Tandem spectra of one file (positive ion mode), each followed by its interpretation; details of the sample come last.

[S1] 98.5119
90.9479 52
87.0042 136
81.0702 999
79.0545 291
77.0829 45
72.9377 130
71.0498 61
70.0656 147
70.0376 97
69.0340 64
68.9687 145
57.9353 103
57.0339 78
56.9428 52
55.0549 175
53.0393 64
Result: Unassigned. Elutes at 481 s. Energy setting: 30.

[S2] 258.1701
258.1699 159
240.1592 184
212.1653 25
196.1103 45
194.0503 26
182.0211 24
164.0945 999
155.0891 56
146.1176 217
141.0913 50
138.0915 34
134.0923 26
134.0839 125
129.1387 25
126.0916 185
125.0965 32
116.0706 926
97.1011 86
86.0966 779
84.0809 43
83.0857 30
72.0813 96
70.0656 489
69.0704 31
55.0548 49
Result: Ion C13H24NO4+, likely [M+H]+ of C13H23NO4; structure open. Class: Carboxylic acids and derivatives. (p = 0.92) The spectrum may be mixed. Elutes at 464 s. Energy setting: 30.
Assigned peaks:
- m/z 258.1699 C13H24NO4+ precursor
- m/z 240.1592 C13H22NO3+ (H2O lost)
- m/z 146.1176 C7H16NO2+ (C6H8O2 lost)
- m/z 141.0913 C8H13O2+ (C5H11NO2 lost)
- m/z 126.0916 C7H12NO+ (C6H12O3 lost)
- m/z 116.0706 C5H10NO2+ (C8H14O2 lost)
- m/z 97.1011 C7H13+ (C6H11NO4 lost)
- m/z 86.0966 C5H12N+ (C8H12O4 lost)
- m/z 84.0809 C5H10N+ (C8H14O4 lost)
- m/z 72.0813 C4H10N+ (C9H14O4 lost)
- m/z 70.0656 C4H8N+ (C9H16O4 lost)
- m/z 55.0548 C4H7+
Chance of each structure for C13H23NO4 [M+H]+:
- CCCCCC(O)CC(=O)N1CCCC1C(=O)O (in silico) 0.15
- other 0.85

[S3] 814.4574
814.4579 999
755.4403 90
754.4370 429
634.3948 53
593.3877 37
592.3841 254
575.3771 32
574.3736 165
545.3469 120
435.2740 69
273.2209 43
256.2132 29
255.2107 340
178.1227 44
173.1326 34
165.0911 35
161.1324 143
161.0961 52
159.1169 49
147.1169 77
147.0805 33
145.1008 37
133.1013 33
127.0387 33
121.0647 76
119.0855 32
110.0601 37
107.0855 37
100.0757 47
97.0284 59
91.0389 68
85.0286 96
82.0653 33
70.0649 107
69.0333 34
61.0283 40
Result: Ion C41H68NO15+, likely [M+H]+ of C41H67NO15; structure open. (p = 0.74). Elutes at 445 s. Energy setting: 30.
Assigned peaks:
- m/z 814.4579 C41H68NO15+ precursor
- m/z 754.4370 C39H64NO13+ (C2H4O2 lost)
- m/z 634.3948 C35H56NO9+ (C6H12O6 lost)
- m/z 592.3841 C33H54NO8+
- m/z 574.3736 C33H52NO7+
- m/z 545.3469 C32H49O7+
- m/z 435.2740 C25H39O6+
- m/z 273.2209 C19H29O+
- m/z 255.2107 C19H27+
- m/z 178.1227 C11H16NO+
- m/z 173.1326 C13H17+
- m/z 165.0911 C10H13O2+
- m/z 161.1324 C12H17+
- m/z 161.0961 C11H13O+
- m/z 159.1169 C12H15+
- m/z 147.1169 C11H15+
- m/z 147.0805 C10H11O+
- m/z 145.1008 C11H13+
- m/z 127.0387 C6H7O3+
- m/z 121.0647 C8H9O+
- m/z 119.0855 C9H11+
- m/z 110.0601 C6H8NO+
- m/z 107.0855 C8H11+
- m/z 100.0757 C5H10NO+
- m/z 97.0284 C5H5O2+
- m/z 91.0389 C3H7O3+
- m/z 85.0286 C4H5O2+
- m/z 82.0653 C5H8N+
- m/z 70.0649 C4H8N+
- m/z 69.0333 C4H5O+
- m/z 61.0283 C2H5O2+

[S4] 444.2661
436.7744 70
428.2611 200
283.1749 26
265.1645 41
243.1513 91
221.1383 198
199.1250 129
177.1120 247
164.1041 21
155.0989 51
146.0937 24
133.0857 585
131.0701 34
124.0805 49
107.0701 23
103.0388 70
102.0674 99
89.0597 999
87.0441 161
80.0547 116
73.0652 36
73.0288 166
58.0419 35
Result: Small ions: 103.0388 C4H7O3+, 89.0597 C4H9O2+, 87.0441 C4H7O2+, 73.0288 C3H5O2+. Possible markers: 89.0597 (polyethylene glycol unit). The spectrum may be mixed. Elutes at 495 s. Energy setting: 30.

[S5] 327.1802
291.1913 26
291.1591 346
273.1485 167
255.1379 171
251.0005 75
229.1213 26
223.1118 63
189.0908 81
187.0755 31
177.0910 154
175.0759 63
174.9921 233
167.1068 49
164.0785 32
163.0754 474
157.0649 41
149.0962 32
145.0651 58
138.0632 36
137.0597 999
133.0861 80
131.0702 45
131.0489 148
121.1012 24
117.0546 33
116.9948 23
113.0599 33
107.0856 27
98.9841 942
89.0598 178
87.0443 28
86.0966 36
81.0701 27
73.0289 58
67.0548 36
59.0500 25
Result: Losses from the precursor: 2 H2O to 291.1591, 3 H2O to 273.1485. Small ions: 89.0598 C4H9O2+, 73.0289 C3H5O2+. Possible markers: 89.0598 (polyethylene glycol unit). Elutes at 488 s. Energy setting: 30.

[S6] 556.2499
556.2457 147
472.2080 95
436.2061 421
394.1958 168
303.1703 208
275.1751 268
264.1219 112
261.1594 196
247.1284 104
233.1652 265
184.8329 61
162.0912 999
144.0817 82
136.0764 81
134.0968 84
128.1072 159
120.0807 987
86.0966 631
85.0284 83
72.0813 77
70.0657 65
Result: Losses from the precursor: C6H10O5 to 394.1958. Small ions: 136.0764 C8H10NO+, 134.0968 C9H12N+, 128.1072 C7H14NO+, 120.0807 C8H10N+, 86.0966 C5H12N+, 85.0284 C4H5O2+, 72.0813 C4H10N+, 70.0657 C4H8N+. Possible markers: 120.0807 (phenylalanine immonium), 86.0966 (leucine or isoleucine immonium). Ranked ion formulas (unconfirmed): C25H38N3O11+ 0.11. Elutes at 467 s. Energy setting: 30.

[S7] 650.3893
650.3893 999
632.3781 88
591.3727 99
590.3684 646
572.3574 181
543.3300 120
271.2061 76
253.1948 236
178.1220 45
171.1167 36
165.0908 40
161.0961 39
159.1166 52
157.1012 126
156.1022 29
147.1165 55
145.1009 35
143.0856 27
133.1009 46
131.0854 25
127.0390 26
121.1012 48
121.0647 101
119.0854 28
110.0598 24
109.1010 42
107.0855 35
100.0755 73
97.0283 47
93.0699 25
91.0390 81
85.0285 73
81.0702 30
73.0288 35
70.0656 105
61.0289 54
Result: Ion C35H56NO10+, likely [M+H]+ of C35H55NO10; structure open. (p = 0.73). Elutes at 470 s. Energy setting: 30.
Assigned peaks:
- m/z 650.3893 C35H56NO10+ precursor
- m/z 632.3781 C35H54NO9+ (H2O lost)
- m/z 590.3684 C33H52NO8+ (C2H4O2 lost)
- m/z 572.3574 C33H50NO7+ (C2H6O3 lost)
- m/z 543.3300 C32H47O7+ (C3H9NO3 lost)
- m/z 271.2061 C19H27O+
- m/z 253.1948 C19H25+
- m/z 178.1220 C11H16NO+
- m/z 171.1167 C13H15+
- m/z 165.0908 C10H13O2+
- m/z 161.0961 C11H13O+
- m/z 159.1166 C12H15+
- m/z 157.1012 C12H13+
- m/z 156.1022 C8H14NO2+
- m/z 147.1165 C11H15+
- m/z 145.1009 C11H13+
- m/z 143.0856 C11H11+
- m/z 127.0390 C6H7O3+
- m/z 121.1012 C9H13+
- m/z 121.0647 C8H9O+
- m/z 119.0854 C9H11+
- m/z 109.1010 C8H13+
- m/z 107.0855 C8H11+
- m/z 100.0755 C5H10NO+
- m/z 97.0283 C5H5O2+
- m/z 91.0390 C3H7O3+
- m/z 85.0285 C4H5O2+
- m/z 81.0702 C6H9+
- m/z 73.0288 C3H5O2+
- m/z 70.0656 C4H8N+
- m/z 61.0289 C2H5O2+

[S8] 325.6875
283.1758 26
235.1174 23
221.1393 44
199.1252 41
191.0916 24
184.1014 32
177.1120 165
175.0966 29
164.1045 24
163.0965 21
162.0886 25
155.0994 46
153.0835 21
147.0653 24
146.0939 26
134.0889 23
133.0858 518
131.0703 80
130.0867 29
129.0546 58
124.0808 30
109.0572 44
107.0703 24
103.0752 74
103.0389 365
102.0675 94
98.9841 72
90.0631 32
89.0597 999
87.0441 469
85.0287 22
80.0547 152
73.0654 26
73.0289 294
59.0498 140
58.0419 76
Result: Small ions: 103.0752 C5H11O2+, 103.0389 C4H7O3+, 89.0597 C4H9O2+, 87.0441 C4H7O2+, 73.0289 C3H5O2+, 59.0498 C3H7O+. Possible markers: 89.0597 (polyethylene glycol unit). The spectrum may be mixed. Elutes at 450 s. Energy setting: 30.

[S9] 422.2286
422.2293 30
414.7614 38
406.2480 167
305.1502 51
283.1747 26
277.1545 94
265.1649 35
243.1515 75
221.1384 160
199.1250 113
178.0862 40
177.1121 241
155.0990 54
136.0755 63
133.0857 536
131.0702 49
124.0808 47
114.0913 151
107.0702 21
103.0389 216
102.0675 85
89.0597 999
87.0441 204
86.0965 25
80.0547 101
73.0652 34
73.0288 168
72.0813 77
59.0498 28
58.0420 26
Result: Small ions: 136.0755 C8H10NO+, 114.0913 C6H12NO+, 103.0389 C4H7O3+, 89.0597 C4H9O2+, 87.0441 C4H7O2+, 73.0288 C3H5O2+, 72.0813 C4H10N+. Possible markers: 89.0597 (polyethylene glycol unit). Ranked ion formulas (unconfirmed): C19H37NO7P+ 0.15. The spectrum may be mixed. Elutes at 483 s. Energy setting: 30.

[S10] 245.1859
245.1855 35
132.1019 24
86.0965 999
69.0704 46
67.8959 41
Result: [M+H]+ of C12H24N2O3; a weak lead is H-Leu-Ile-OH, CCC(C)C(NC(=O)C(N)CC(C)C)C(=O)O or something close to it. (p = 0.52). Elutes at 449 s. Energy setting: 30.
Assigned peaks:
- m/z 245.1855 C12H25N2O3+ precursor
- m/z 86.0965 C5H12N+ (C7H13NO3 lost)
- m/z 69.0704 C5H9+ (C7H16N2O3 lost)
Chance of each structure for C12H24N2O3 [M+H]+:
- Isoleucylisoleucine, CCC(C)C(N)C(=O)NC(C(=O)O)C(C)CC 0.06
- Leucylleucine, CC(C)CC(N)C(=O)NC(CC(C)C)C(=O)O 0.05
- H-Leu-Ile-OH, CCC(C)C(NC(=O)C(N)CC(C)C)C(=O)O 0.05
- H-Ile-Leu-OH, CCC(C)C(N)C(=O)NC(CC(C)C)C(=O)O 0.04
- other 0.80

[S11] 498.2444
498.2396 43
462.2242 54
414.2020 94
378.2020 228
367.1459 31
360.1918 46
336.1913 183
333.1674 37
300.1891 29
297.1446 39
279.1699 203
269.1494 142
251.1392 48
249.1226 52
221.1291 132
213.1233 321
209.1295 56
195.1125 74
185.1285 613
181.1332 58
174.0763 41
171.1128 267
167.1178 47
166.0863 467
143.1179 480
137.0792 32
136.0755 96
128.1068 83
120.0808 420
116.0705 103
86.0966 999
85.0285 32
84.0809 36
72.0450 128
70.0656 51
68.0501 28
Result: Best ion formula, uncertain: C23H36N3O9+. (p = 0.65). Elutes at 464 s. Energy setting: 30.
Assigned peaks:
- m/z 498.2396 C23H36N3O9+ precursor
- m/z 462.2242 C23H32N3O7+ (2 H2O lost)
- m/z 414.2020 C22H28N3O5+ (CH8O4 lost)
- m/z 378.2020 C19H28N3O5+ (C4H8O4 lost)
- m/z 360.1918 C19H26N3O4+ (C4H10O5 lost)
- m/z 336.1913 C17H26N3O4+ (C6H10O5 lost)
- m/z 279.1699 C15H23N2O3+
- m/z 269.1494 C13H21N2O4+
- m/z 251.1392 C13H19N2O3+
- m/z 249.1226 C13H17N2O3+
- m/z 221.1291 C12H17N2O2+
- m/z 213.1233 C10H17N2O3+
- m/z 195.1125 C10H15N2O2+
- m/z 185.1285 C9H17N2O2+
- m/z 181.1332 C10H17N2O+
- m/z 174.0763 C7H12NO4+
- m/z 171.1128 C8H15N2O2+
- m/z 167.1178 C9H15N2O+
- m/z 166.0863 C9H12NO2+
- m/z 143.1179 C7H15N2O+
- m/z 136.0755 C8H10NO+
- m/z 128.1068 C7H14NO+
- m/z 120.0808 C8H10N+
- m/z 116.0705 C5H10NO2+
- m/z 86.0966 C5H12N+
- m/z 72.0450 C3H6NO+
- m/z 70.0656 C4H8N+

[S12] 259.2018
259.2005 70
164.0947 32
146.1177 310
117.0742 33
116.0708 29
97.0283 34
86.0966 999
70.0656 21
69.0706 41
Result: [M+H]+ of C13H26N2O3; a weak lead is Leu-leu-ome, COC(=O)C(CC(C)C)NC(=O)C(N)CC(C)C or something close to it. Class: Carboxylic acids and derivatives. (p = 0.52). Elutes at 464 s. Energy setting: 30.
Assigned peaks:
- m/z 259.2005 C13H27N2O3+ precursor
- m/z 146.1177 C7H16NO2+ (C6H11NO lost)
- m/z 86.0966 C5H12N+ (C8H15NO3 lost)
- m/z 69.0706 C5H9+ (C8H18N2O3 lost)
Chance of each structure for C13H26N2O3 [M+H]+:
- Leu-leu-ome, COC(=O)C(CC(C)C)NC(=O)C(N)CC(C)C 0.52
- other 0.48

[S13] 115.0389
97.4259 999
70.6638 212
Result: Best ion formula, uncertain: C5H7O3+. Another ion of the same compound would help confirm this. Much of the strong signal is not assigned to this ion. The spectrum may be mixed. Elutes at 443 s. Energy setting: 30.

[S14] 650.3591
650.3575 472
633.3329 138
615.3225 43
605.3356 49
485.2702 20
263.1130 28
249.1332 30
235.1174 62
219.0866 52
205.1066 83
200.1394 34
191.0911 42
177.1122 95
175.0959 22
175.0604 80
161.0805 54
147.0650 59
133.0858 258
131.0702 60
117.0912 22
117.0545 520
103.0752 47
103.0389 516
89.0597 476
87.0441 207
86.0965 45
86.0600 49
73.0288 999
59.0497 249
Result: Ion C27H56NO16+, likely [M+NH4]+ of C27H52O16; structure open. Class: Carboxylic acids and derivatives. (p = 0.87). Elutes at 496 s. Energy setting: 30.
Assigned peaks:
- m/z 650.3575 C27H56NO16+ precursor
- m/z 633.3329 C27H53O16+ (NH3 lost)
- m/z 615.3225 C27H51O15+ (H2O + NH3 lost)
- m/z 605.3356 C26H53O15+ (CH3NO lost)
- m/z 235.1174 C10H19O6+
- m/z 219.0866 C9H15O6+
- m/z 205.1066 C9H17O5+
- m/z 191.0911 C8H15O5+
- m/z 177.1122 C8H17O4+
- m/z 175.0604 C7H11O5+
- m/z 161.0805 C7H13O4+
- m/z 147.0650 C6H11O4+
- m/z 131.0702 C6H11O3+
- m/z 117.0545 C5H9O3+
- m/z 103.0752 C5H11O2+
- m/z 103.0389 C4H7O3+
- m/z 89.0597 C4H9O2+
- m/z 87.0441 C4H7O2+
- m/z 73.0288 C3H5O2+
- m/z 59.0497 C3H7O+
Chance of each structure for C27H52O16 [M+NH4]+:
- COC(=O)COCCOCCOCCOCCOCCOCCOCCOCCOCCOCCOCCOCC(=O)O 0.15
- O=COCCOCCOCCOCCOCCOCCOCCOCCOCCOCCOCCOCCOCC(=O)O (in silico) 0.12
- other 0.73

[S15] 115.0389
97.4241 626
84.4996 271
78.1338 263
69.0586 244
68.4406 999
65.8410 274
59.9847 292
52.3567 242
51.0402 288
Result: Best ion formula, uncertain: C5H7O3+. Much of the strong signal is not assigned to this ion. Elutes at 479 s. Energy setting: 30.

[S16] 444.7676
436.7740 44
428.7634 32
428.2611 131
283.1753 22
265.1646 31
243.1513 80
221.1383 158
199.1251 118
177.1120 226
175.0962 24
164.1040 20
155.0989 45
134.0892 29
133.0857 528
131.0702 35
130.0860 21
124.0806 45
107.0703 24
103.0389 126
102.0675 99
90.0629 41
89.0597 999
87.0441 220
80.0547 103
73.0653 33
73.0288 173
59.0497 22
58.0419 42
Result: Small ions: 103.0389 C4H7O3+, 89.0597 C4H9O2+, 87.0441 C4H7O2+, 73.0288 C3H5O2+. Possible markers: 89.0597 (polyethylene glycol unit). The spectrum may be mixed. Elutes at 498 s. Energy setting: 30.

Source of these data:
Acquired on: Thermo Scientific Q Exactive Plus
MassIVE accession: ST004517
